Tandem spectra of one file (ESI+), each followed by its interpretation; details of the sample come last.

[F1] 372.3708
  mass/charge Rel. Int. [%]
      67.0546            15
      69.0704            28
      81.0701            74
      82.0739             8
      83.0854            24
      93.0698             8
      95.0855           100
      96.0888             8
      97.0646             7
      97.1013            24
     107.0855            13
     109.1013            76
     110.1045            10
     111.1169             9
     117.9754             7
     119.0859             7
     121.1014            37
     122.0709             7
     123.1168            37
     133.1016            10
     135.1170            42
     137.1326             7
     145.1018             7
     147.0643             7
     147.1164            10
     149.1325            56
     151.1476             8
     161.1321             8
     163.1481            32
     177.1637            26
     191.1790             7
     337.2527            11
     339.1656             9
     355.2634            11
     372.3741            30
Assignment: Ion formula probably C27H47+. The selected precursor is its M+1 isotope peak. Estimated probability 0.83. Observed at 0.5 min.

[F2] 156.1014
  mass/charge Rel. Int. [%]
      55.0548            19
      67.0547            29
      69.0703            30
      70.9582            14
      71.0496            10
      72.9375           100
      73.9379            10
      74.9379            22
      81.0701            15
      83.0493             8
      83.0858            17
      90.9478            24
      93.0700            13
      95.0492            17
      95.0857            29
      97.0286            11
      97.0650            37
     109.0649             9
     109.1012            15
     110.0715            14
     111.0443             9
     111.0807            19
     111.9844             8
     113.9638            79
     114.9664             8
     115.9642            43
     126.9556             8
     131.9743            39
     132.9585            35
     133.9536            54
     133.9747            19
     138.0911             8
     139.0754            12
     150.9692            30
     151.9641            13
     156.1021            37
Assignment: Composition C8H14NO2+; not identified further. Some main peaks are unassigned, so the spectrum may be mixed. Observed at 0.5 min.

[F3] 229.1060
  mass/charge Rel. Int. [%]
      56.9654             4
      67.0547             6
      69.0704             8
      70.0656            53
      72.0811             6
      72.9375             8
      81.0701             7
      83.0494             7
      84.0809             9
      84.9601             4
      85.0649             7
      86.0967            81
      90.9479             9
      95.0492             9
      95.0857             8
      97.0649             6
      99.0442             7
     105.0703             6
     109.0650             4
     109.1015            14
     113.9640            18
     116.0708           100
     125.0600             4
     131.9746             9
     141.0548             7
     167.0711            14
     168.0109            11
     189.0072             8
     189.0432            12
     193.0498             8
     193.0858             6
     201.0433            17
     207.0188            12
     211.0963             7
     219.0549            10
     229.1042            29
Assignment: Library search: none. No formula scored well. Small ions: 167.0711 C9H11O3+, 141.0548 C7H9O3+, 109.1015 C8H13+, 105.0703 C8H9+, 99.0442 C5H7O2+, 97.0649 C6H9O+, 95.0857 C7H11+, 95.0492 C6H7O+, 86.0967 C5H12N+, 85.0649 C5H9O+, 84.0809 C5H10N+, 83.0494 C5H7O+, 81.0701 C6H9+, 72.0811 C4H10N+, 70.0656 C4H8N+, 69.0704 C5H9+, 67.0547 C5H7+. Observed at 0.6 min.

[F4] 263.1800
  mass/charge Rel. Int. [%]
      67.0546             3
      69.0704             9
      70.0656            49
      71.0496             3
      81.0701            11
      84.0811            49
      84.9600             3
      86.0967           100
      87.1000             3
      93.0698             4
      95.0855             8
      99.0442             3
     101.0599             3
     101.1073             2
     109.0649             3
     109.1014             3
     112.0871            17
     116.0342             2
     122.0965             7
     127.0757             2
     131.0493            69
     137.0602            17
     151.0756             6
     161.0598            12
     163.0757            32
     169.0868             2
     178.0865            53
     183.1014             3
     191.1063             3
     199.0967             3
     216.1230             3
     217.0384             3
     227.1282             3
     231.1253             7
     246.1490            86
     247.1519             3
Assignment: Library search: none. No formula scored well. Small ions: 86.0967 C5H12N+, 84.0811 C5H10N+, 81.0701 C6H9+, 70.0656 C4H8N+, 69.0704 C5H9+. Observed at 0.6 min.

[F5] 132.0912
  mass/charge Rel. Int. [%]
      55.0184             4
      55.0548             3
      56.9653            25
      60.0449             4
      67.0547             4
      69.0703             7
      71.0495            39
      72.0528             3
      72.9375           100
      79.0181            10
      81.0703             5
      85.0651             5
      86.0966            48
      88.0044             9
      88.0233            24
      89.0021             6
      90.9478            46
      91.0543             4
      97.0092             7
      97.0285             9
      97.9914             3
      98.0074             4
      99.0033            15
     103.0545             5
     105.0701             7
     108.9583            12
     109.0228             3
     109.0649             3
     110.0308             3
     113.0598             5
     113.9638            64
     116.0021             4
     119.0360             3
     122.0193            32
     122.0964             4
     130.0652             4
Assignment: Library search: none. No formula scored well. Small ions: 86.0966 C5H12N+, 85.0651 C5H9O+, 71.0495 C4H7O+, 69.0703 C5H9+. Observed at 0.7 min.

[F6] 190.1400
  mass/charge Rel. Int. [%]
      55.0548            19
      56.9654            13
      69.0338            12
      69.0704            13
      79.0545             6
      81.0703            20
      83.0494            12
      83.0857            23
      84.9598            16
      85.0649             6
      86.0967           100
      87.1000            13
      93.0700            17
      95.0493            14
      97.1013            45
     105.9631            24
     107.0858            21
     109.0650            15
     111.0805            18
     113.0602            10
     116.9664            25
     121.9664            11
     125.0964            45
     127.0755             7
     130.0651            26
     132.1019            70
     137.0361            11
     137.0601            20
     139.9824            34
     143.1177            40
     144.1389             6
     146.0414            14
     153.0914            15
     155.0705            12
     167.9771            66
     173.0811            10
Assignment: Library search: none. No formula scored well. Observed at 0.7 min.

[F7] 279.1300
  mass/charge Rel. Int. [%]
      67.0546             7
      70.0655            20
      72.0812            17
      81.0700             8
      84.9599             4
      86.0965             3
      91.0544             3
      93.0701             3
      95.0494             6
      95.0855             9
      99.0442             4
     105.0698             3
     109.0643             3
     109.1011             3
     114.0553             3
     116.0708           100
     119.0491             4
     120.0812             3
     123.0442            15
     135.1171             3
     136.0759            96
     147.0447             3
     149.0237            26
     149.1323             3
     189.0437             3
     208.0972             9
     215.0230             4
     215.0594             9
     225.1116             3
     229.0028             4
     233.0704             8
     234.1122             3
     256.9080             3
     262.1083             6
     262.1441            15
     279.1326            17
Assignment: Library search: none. Candidate ion formulas, none certain: C9H19N4O6+ 0.35. Small ions: 136.0759 C8H10NO+, 123.0442 C7H7O2+, 116.0708 C5H10NO2+, 95.0855 C7H11+, 95.0494 C6H7O+, 81.0700 C6H9+, 72.0812 C4H10N+, 70.0655 C4H8N+, 67.0546 C5H7+. Observed at 0.7 min.

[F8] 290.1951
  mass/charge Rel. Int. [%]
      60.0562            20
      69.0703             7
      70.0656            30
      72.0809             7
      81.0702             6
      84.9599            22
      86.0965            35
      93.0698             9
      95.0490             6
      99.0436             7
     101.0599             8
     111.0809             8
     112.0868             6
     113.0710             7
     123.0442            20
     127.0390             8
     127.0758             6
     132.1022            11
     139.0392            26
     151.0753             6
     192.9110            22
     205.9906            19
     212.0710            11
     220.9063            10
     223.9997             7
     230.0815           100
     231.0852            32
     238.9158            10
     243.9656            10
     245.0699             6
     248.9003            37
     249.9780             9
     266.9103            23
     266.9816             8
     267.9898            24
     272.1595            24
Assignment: Ion formula probably C14H28NO5+. A better scan would help confirm this. Observed at 0.7 min.

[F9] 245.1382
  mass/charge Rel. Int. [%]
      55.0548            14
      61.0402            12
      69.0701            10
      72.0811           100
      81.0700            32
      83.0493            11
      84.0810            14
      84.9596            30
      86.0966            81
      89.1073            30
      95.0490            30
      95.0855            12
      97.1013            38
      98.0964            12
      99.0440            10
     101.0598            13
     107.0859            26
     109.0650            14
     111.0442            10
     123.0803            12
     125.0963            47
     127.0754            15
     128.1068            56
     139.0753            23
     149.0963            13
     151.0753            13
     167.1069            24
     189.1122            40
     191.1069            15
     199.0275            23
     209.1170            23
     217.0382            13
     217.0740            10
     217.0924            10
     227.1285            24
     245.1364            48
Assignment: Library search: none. No formula scored well. Mass differences fit H2O to 227.1285, 2 H2O to 209.1170, 3 H2O to 191.1069. Small ions: 127.0754 C7H11O2+, 111.0442 C6H7O2+, 109.0650 C7H9O+, 107.0859 C8H11+, 101.0598 C5H9O2+, 98.0964 C6H12N+, 97.1013 C7H13+, 95.0855 C7H11+, 89.1073 C4H13N2+, 86.0966 C5H12N+, 84.0810 C5H10N+, 83.0493 C5H7O+, 81.0700 C6H9+, 72.0811 C4H10N+, 69.0701 C5H9+, 55.0548 C4H7+. Observed at 0.7 min.

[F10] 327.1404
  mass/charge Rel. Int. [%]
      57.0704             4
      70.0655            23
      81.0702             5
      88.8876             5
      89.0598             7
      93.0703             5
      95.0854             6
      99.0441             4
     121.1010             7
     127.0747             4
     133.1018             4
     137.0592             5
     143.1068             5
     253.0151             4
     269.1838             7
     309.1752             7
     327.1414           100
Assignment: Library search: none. No formula scored well. Small ions: 143.1068 C8H15O2+, 99.0441 C5H7O2+, 95.0854 C7H11+, 93.0703 C7H9+, 89.0598 C4H9O2+, 81.0702 C6H9+, 70.0655 C4H8N+, 57.0704 C4H9+. Observed at 0.8 min.

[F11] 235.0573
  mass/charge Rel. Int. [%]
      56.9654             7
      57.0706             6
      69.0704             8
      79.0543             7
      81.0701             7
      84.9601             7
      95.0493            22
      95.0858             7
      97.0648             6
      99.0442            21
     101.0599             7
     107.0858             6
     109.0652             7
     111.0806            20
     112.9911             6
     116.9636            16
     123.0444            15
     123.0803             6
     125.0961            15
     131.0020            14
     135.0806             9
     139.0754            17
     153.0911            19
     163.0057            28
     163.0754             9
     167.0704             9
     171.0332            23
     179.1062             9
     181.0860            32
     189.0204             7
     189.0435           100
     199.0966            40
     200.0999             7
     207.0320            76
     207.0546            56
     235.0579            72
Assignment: Ion formula probably C10H12NaO5+. A better scan would help confirm this. Some main peaks are unassigned, so the spectrum may be mixed. Observed at 0.8 min.

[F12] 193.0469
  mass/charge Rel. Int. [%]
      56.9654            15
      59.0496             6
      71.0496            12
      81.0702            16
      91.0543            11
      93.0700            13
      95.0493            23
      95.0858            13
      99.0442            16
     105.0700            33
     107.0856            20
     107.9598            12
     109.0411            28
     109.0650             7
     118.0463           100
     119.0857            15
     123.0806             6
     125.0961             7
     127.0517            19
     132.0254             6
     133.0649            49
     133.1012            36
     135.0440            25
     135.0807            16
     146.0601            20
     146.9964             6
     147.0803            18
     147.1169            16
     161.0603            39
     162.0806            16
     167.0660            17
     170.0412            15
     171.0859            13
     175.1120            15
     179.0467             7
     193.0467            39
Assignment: Composition C8H10NaO4+; not identified further. This ion alone may not settle the call. Some main peaks are unassigned, so the spectrum may be mixed. Observed at 0.9 min.

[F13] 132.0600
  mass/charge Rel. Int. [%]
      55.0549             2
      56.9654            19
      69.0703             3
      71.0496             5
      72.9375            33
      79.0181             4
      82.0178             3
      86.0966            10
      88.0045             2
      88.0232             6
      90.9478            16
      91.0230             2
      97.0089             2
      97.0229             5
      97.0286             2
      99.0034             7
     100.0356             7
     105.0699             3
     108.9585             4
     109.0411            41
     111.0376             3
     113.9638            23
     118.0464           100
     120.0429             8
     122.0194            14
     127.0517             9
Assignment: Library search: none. No formula scored well. Small ions: 71.0496 C4H7O+. Observed at 0.9 min.

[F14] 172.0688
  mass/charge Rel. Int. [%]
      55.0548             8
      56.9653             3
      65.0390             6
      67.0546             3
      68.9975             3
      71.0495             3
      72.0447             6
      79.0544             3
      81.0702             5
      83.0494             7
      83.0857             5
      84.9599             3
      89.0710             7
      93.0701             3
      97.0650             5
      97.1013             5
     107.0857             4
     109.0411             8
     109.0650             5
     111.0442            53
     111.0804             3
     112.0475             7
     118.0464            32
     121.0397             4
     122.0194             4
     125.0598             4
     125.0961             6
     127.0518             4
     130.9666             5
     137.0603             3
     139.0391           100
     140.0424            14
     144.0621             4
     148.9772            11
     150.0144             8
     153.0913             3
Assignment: C8H11O4+; most likely C8H10O4 as [M+H]+. No structure assigned. The selected precursor is its M+1 isotope peak. Estimated probability 0.91. Observed at 1.0 min.

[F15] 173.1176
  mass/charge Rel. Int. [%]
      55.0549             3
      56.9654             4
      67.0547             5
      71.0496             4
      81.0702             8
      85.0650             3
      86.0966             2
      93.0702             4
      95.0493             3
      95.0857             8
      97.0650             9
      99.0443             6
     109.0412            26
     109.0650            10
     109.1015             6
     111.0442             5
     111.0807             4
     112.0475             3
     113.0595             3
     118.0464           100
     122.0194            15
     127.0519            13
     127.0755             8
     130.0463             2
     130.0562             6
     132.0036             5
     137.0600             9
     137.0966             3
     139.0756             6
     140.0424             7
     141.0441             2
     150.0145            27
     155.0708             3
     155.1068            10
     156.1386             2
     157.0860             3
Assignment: C9H17O3+; most likely C9H16O3 as [M+H]+. No structure assigned. Some main peaks are unassigned, so the spectrum may be mixed. Observed at 1.0 min.

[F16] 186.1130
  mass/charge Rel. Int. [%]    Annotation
      55.9350            14
      56.9653            13
      79.0545            17 C6H7+ (C3H9NO3 lost)
      81.0702            36 C6H9+ (C3H7NO3 lost)
      84.9599            67
      85.0650            57 C5H9O+ (C4H7NO2 lost)
      86.0966            60
      93.0700            19 C7H9+ (C2H7NO3 lost)
      95.0493            14 C6H7O+ (C3H9NO2 lost)
      95.0857            29 C7H11+ (C2H5NO3 lost)
      97.0649            18 C6H9O+ (C3H7NO2 lost)
     102.9704            16
     107.0856            33 C8H11+ (CH5NO3 lost)
     109.0650            45 C7H9O+ (C2H7NO2 lost)
     111.0807            28 C7H11O+ (C2H5NO2 lost)
     121.0650            18 C8H9O+ (CH7NO2 lost)
     121.1013            15
     123.0805            53
     125.0599           100 C7H9O2+ (C2H7NO lost)
     125.0960            17
     126.0630            14
     126.0914            12
     131.0858            13
     132.0256            13
     136.0221            17
     139.0756            20 C8H11O2+ (CH5NO lost)
     141.0910            18 C8H13O2+ (CH3NO lost)
     149.0605            12
     149.0964            20
     151.0756            41 C9H11O2+ (H2O + NH3 lost)
     153.0549            21
     155.0337            15
     163.9405            19
     167.1067            27
     169.0862            20 C9H13O3+ (NH3 lost)
     170.1541            28
Assignment: Ion formula probably C9H16NO3+. Estimated probability 0.59. Observed at 1.0 min.

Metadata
Species: Homo sapiens
MS platform: Q Exactive
Run details: material: anal region; clinical group: healthy; extract: ethanol-water (9:1); method: C18 positive ESI, Q Exactive
Data set: Amerindians UrbanizationGradient
Keywords: feces, urine, skin, urban
Accession: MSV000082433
